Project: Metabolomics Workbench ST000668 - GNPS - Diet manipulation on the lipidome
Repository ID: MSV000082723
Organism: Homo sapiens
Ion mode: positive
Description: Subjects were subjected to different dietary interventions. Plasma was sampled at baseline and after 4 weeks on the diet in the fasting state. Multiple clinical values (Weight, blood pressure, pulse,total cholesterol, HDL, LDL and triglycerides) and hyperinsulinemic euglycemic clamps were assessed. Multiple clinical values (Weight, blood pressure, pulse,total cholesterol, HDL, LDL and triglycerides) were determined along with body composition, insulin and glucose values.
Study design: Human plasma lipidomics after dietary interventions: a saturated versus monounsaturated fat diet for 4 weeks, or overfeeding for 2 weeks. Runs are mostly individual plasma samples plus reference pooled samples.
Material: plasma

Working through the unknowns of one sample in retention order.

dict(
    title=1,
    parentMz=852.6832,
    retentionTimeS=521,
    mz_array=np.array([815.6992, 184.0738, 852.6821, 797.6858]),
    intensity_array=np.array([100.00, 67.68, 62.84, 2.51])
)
Ion formula probably C50H95NO7P+.

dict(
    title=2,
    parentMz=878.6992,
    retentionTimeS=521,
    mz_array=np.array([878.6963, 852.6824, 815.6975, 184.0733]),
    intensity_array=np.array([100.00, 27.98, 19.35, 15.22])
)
Main product ions: 852.6824 C50H95NO7P+, 184.0733 C5H15NO4P+. Ion C52H97NO7P+, likely [M+H]+ of C52H96NO7P; structure open. Likely class: Glycerophospholipids.

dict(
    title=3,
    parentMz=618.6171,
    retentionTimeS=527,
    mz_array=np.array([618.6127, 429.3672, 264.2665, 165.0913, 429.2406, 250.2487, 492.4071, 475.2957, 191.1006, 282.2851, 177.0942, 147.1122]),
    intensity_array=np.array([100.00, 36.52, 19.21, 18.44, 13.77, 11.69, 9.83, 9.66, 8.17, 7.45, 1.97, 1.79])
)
Ion formula probably C41H80NO2+. A better scan would help confirm this.

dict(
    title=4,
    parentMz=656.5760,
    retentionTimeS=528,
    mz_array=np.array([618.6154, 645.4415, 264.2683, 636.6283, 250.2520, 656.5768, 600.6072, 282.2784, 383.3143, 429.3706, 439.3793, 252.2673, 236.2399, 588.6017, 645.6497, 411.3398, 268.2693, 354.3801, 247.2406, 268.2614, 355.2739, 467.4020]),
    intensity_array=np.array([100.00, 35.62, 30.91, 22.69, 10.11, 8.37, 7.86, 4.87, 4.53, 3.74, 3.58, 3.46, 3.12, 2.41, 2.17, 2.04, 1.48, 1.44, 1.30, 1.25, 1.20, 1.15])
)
Ion formula probably C39H78NO6+. A better scan would help confirm this. Much of the strong signal is not assigned to this ion.

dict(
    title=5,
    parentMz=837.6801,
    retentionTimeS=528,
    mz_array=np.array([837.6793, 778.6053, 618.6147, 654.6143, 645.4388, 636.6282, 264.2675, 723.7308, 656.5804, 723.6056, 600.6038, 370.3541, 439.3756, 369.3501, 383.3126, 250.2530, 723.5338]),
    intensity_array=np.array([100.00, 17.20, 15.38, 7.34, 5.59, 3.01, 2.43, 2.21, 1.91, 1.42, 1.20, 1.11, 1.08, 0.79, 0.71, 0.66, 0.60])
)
Precursor loses C3H9N to 778.6053. Assigned ions: 778.6053 C44H86NNaO6P+, 723.7308 C46H95N2O3+, 636.6282 C41H82NO3+. Ion formula probably C47H95N2NaO6P+.

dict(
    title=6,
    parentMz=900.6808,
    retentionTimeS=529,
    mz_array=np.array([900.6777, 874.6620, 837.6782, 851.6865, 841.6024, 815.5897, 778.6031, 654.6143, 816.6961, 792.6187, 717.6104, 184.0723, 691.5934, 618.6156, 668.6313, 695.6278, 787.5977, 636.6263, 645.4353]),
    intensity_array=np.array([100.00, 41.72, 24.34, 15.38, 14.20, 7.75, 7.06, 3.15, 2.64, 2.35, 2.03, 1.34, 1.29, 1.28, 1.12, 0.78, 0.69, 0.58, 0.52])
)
Tentatively the lipid PC O-44:5 (C52H96NO7P, [M+Na]+). This ion alone may not settle the call.

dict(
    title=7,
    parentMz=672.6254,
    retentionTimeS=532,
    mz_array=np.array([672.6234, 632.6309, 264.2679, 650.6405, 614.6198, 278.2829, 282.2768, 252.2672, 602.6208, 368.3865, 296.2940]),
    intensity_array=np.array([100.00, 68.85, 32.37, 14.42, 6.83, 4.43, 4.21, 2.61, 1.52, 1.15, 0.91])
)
Ion C42H83NNaO3+, likely [M+Na]+ of C42H83NO3; structure open. Likely class: Sphingolipids.

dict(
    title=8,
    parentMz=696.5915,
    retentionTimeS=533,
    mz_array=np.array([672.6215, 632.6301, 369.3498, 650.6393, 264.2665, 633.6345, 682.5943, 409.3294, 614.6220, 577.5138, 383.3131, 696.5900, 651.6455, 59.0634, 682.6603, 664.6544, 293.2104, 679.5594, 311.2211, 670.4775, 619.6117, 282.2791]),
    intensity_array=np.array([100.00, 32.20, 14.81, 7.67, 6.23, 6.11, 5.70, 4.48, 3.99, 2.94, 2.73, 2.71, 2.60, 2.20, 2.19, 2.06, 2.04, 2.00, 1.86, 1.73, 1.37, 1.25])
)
Ion formula probably C45H78NO4+. A better scan would help confirm this. Much of the strong signal is not assigned to this ion.

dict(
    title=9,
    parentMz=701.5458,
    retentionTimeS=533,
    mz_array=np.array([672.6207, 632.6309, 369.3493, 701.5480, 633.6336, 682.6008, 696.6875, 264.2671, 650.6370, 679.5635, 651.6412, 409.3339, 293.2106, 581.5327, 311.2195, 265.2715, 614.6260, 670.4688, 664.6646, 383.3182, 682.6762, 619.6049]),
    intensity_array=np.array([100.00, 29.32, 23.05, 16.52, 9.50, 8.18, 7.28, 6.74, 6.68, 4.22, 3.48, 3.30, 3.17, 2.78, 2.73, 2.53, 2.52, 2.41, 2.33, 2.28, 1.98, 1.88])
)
Ion formula probably C45H74NaO4+. This ion alone may not settle the call. Much of the strong signal is not assigned to this ion.

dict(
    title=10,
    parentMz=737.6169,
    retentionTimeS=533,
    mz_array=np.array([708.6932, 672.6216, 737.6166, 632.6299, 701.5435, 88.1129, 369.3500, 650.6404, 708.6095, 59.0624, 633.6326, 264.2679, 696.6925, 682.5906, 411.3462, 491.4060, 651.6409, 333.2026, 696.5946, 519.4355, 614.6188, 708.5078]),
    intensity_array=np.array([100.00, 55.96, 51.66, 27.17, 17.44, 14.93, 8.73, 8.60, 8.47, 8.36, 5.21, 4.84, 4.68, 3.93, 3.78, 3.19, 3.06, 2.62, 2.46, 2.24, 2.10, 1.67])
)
Ion formula probably C47H81N2O4+. This ion alone may not settle the call.

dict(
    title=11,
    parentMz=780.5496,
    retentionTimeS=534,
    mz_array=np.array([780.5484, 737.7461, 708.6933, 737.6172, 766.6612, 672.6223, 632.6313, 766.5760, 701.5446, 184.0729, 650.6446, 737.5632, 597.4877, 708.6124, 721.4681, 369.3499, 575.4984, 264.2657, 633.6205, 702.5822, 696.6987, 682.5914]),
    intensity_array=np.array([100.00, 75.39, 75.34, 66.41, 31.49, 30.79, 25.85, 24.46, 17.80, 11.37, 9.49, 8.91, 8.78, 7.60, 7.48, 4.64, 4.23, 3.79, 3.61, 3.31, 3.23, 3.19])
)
Ion formula probably C44H79NO8P+. A better scan would help confirm this. Much of the strong signal is not assigned to this ion.

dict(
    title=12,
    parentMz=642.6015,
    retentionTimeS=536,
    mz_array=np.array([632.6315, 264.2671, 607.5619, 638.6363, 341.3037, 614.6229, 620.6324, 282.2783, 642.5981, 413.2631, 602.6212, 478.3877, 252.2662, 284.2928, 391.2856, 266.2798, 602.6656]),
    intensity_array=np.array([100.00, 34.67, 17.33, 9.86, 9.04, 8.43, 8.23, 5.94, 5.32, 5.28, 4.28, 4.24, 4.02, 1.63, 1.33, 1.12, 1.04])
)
Fragments: 607.5619 C39H75O4+, 264.2671 C18H34N+. Ion formula C39H80NO5+; adduct and structure open. Much of the strong signal is not assigned to this ion.

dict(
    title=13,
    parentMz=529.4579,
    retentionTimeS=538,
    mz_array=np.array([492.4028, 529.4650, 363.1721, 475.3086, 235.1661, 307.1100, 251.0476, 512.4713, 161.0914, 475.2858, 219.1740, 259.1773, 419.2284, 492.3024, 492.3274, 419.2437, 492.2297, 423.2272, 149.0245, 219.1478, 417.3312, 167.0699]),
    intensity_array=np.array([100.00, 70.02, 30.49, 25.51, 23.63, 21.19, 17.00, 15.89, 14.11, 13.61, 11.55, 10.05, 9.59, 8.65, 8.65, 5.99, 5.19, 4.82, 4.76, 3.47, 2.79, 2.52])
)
Ion formula probably C35H61O3+. A better scan would help confirm this. Much of the strong signal is not assigned to this ion.

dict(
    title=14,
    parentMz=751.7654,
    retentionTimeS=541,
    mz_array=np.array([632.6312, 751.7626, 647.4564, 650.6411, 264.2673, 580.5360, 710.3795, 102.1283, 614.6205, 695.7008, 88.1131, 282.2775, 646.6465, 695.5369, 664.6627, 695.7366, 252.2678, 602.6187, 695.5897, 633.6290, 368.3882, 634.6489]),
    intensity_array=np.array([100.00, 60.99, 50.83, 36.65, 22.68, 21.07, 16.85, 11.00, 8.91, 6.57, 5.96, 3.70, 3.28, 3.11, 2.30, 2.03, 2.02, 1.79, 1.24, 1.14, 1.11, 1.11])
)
Fragments with one fitting formula: 102.1283 C6H16N+, 88.1131 C5H14N+. No formula scored well. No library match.

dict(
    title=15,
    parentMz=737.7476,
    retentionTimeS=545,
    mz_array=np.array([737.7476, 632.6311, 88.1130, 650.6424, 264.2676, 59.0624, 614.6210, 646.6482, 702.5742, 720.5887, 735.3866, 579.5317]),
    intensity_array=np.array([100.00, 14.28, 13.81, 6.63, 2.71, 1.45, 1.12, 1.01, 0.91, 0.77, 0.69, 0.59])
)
Fragments with one fitting formula: 88.1130 C5H14N+. Tentative formulas, best first: C47H97N2O3+ (score 0.33, explains 43%). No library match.
